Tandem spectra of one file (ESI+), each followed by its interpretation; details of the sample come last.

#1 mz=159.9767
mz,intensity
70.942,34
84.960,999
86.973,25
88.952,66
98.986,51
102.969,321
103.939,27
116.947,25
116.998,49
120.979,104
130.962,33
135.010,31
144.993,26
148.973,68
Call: Reads as inorganic or metal-containing ion. Observed at 252 s.

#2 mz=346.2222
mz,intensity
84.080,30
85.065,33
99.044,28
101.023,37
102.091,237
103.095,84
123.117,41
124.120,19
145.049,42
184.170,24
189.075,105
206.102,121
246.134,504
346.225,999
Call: Tentative formulas, best first: C17H32NO6+, score 0.77. If C17H32NO6+: main product ions: 246.134 C11H20NO5+, 206.102 C8H16NO5+, 102.091 C5H12NO+. Observed at 253 s.

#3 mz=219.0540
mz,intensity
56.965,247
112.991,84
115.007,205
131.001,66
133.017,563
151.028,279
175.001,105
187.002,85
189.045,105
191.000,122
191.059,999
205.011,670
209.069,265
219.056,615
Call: Reads as calcium adduct ion (CaC7H15O5+). A better scan would help confirm this. Observed at 254 s.

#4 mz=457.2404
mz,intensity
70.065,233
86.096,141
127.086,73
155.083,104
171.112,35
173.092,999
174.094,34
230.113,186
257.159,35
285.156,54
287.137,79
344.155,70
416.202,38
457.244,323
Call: No confident match or formula. Observed at 255 s.

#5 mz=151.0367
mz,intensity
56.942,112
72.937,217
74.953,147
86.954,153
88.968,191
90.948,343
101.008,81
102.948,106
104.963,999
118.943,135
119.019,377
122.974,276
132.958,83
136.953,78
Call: Reads as inorganic or metal-containing ion. Observed at 256 s.

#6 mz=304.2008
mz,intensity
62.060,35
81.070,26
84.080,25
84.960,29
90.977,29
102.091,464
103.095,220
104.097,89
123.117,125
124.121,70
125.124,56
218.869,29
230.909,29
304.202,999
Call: Fragment formulas: 123.117 C9H15+, 102.091 C5H12NO+, 84.080 C5H10N+, 81.070 C6H9+, 62.060 C2H8NO+. Best ion formula, uncertain: C17H26N3O2+. Observed at 256 s.

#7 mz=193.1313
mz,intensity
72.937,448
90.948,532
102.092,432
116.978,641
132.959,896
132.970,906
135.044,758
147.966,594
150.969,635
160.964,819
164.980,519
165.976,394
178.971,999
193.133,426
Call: Reads as inorganic or metal-containing ion. Observed at 257 s.

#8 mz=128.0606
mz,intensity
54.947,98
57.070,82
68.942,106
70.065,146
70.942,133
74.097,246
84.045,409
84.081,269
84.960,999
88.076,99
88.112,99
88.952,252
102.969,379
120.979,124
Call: Not annotated. Observed at 261 s.

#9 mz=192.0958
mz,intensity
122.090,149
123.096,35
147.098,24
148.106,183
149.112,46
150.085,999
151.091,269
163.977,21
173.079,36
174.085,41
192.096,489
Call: Losses from the precursor: C2H2O to 150.085, CO2 to 148.106. Observed at 262 s.

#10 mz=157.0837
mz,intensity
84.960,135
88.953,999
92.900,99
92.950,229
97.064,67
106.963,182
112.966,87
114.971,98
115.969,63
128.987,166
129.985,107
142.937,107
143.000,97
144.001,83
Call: Reads as inorganic or metal-containing ion. A better scan would help confirm this. Observed at 262 s.

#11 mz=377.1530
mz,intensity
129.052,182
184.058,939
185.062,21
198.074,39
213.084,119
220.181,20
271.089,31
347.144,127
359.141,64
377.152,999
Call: Tentative formulas, best first: C13H26N2NaO9+, score 0.19. Observed at 262 s.

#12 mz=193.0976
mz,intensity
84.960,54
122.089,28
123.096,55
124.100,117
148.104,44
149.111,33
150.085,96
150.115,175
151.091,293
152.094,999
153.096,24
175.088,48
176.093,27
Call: Tentative formulas, best first: C10H13N2O2+, score 0.50. Observed at 264 s.

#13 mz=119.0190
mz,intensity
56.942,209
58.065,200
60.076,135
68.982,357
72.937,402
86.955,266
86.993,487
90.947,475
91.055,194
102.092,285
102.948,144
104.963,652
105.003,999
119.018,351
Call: Losses from the precursor: CH4O to 86.993. Observed at 264 s.

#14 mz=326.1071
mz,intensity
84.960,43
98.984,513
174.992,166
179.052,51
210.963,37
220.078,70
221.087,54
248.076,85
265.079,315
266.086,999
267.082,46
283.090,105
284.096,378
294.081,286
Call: Losses from the precursor: CH4O to 294.081, C2H2O to 284.096, C2H4O2 to 266.086. Observed at 265 s.

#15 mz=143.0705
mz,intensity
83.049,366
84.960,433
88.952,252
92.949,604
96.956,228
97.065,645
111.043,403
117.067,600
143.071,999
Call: Best ion formula, uncertain: C7H11O3+. Another ion of the same compound would help confirm this. Observed at 266 s.

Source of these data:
Organism: Mus musculus
MS platform: Q Exactive HF
This injection: material: pancreatic islets
Dataset: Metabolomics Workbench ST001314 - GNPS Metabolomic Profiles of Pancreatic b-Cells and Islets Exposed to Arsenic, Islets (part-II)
